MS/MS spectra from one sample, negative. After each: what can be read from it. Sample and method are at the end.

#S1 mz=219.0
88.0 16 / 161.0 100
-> Ion formula C8H5Cl2O3-; adduct and structure open. A better scan would help confirm this. Eluted at 910 s. Energy setting: 35.

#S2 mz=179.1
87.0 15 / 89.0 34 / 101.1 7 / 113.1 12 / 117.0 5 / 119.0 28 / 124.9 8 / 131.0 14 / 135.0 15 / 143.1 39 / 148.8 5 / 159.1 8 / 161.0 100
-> Tentative composition C6H11O6-. A better scan would help confirm this. Eluted at 910 s. Energy setting: 35.

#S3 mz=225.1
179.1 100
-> Tentative composition C7H13O8-. Another ion of the same compound would help confirm this. Eluted at 911 s. Energy setting: 35.

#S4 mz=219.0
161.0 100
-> Ion formula C8H5Cl2O3-; adduct and structure open. A better scan would help confirm this. Eluted at 912 s. Energy setting: 35.

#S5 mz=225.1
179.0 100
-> Tentative composition C7H13O8-. Another ion of the same compound would help confirm this. Eluted at 913 s. Energy setting: 35.

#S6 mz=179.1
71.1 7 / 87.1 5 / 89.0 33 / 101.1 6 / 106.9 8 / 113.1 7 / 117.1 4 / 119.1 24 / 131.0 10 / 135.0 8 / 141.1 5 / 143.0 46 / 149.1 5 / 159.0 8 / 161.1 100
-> Tentative composition C6H11O6-. A better scan would help confirm this. Eluted at 914 s. Energy setting: 35.

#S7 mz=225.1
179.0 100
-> Tentative composition C7H13O8-. Another ion of the same compound would help confirm this. Eluted at 915 s. Energy setting: 35.

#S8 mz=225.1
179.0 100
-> Tentative composition C7H13O8-. Another ion of the same compound would help confirm this. Eluted at 916 s. Energy setting: 35.

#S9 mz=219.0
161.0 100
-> Tentative composition C8H5Cl2O3-. A better scan would help confirm this. Eluted at 917 s. Energy setting: 35.

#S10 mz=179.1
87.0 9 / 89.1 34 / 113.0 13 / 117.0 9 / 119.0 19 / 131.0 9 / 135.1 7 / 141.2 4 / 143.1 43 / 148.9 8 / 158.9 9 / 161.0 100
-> Tentative composition C6H11O6-. A better scan would help confirm this. Eluted at 917 s. Energy setting: 35.

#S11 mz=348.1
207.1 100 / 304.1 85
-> Tentative composition C16H18N3O4S-. A better scan would help confirm this. Eluted at 918 s. Energy setting: 35.

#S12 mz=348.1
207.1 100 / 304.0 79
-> [M-H]- of C16H19N3O4S; a weak lead is Ampicillin, CC1(C)SC2C(NC(=O)C(N)c3ccccc3)C(=O)N2C1C(=O)O or something close to it. Confidence 0.64. Eluted at 920 s. Energy setting: 35.
Structure candidates for C16H19N3O4S [M-H]-, most likely first: Ampicillin, CC1(C)SC2C(NC(=O)C(N)c3ccccc3)C(=O)N2C1C(=O)O (0.32); Penicillin T, CC1(C)SC2C(NC(=O)Cc3ccc(N)cc3)C(=O)N2C1C(=O)O (0.04); none of these (0.64)

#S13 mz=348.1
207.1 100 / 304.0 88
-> Likely Ampicillin, CC1(C)SC2C(NC(=O)C(N)c3ccccc3)C(=O)N2C1C(=O)O or a close isomer (C16H19N3O4S, [M-H]-). A better scan would help confirm this. Confidence 0.75. Eluted at 922 s. Energy setting: 35.
Structure candidates for C16H19N3O4S [M-H]-, most likely first: Ampicillin, CC1(C)SC2C(NC(=O)C(N)c3ccccc3)C(=O)N2C1C(=O)O (0.16); none of these (0.84)

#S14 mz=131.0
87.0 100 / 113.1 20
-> Tentative composition C5H7O4-. Eluted at 926 s. Energy setting: 35.

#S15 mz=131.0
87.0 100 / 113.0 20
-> Tentative composition C5H7O4-. A better scan would help confirm this. Eluted at 932 s. Energy setting: 35.

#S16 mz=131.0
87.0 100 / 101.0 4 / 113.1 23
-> Tentative composition C5H7O4-. Confidence 0.87. Eluted at 934 s. Energy setting: 35.
Structure candidates for C5H8O4 [M-H]-, most likely first: 1,3-dihydroxycyclobutane-1-carboxylic acid, O=C(O)C1(O)CC(O)C1 (0.23); 4-hydroxy-2-oxopentanoate, CC(O)CC(=O)C(=O)O (0.11); 2,4-dihydroxy-3-oxopentanal, CC(O)C(=O)C(O)C=O (0.06); none of these (0.60)

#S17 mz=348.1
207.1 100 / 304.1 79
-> [M-H]- of C16H19N3O4S; a weak lead is Ampicillin, CC1(C)SC2C(NC(=O)C(N)c3ccccc3)C(=O)N2C1C(=O)O or something close to it. A better scan would help confirm this. Confidence 0.56. Eluted at 937 s. Energy setting: 35.
Structure candidates for C16H19N3O4S [M-H]-, most likely first: Ampicillin, CC1(C)SC2C(NC(=O)C(N)c3ccccc3)C(=O)N2C1C(=O)O (0.56); CC1(C)SC2CN(NC(=O)Cc3ccccc3)C(=O)N2C1C(=O)O (0.06); Penicillin T, CC1(C)SC2C(NC(=O)Cc3ccc(N)cc3)C(=O)N2C1C(=O)O (0.06); cephradine, CC1=C(C(=O)O)N2C(=O)C(NC(=O)C(N)C3=CCC=CC3)C2SC1 (0.04); none of these (0.28)

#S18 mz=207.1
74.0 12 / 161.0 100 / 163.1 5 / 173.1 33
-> Tentative composition C11H11O2S-. Possibly formed in the source. Eluted at 951 s. Energy setting: 35.

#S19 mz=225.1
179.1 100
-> Tentative composition C7H13O8-. A better scan would help confirm this. Eluted at 966 s. Energy setting: 35.

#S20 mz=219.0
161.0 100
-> Tentative composition C8H5Cl2O3-. Eluted at 978 s. Energy setting: 35.

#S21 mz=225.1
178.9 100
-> Tentative composition C7H13O8-. A better scan would help confirm this. Eluted at 979 s. Energy setting: 35.

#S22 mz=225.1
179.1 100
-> Tentative composition C7H13O8-. A better scan would help confirm this. Eluted at 990 s. Energy setting: 35.

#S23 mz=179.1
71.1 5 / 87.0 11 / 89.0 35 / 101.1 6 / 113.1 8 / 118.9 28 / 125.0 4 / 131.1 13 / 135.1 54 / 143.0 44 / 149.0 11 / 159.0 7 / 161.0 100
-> Tentative composition C6H11O6-. Another ion of the same compound would help confirm this. Eluted at 1008 s. Energy setting: 35.

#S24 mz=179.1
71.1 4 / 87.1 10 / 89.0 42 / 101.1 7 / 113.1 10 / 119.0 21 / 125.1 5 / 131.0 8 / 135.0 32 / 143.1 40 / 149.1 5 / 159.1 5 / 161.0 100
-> Tentative composition C6H11O6-. Another ion of the same compound would help confirm this. Eluted at 1009 s. Energy setting: 35.

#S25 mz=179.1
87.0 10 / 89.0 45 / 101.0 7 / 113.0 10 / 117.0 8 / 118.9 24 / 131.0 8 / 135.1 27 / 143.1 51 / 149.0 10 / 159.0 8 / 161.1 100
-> Tentative composition C6H11O6-. Another ion of the same compound would help confirm this. Eluted at 1011 s. Energy setting: 35.

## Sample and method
Listed for the study as a whole: Jatropha curcas, blank sample
Mass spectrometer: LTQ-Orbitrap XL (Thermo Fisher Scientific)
Sample: dev stage: stage 2; tissue: fruit; isolate: KDRI2022_SE15_JC0002
Title: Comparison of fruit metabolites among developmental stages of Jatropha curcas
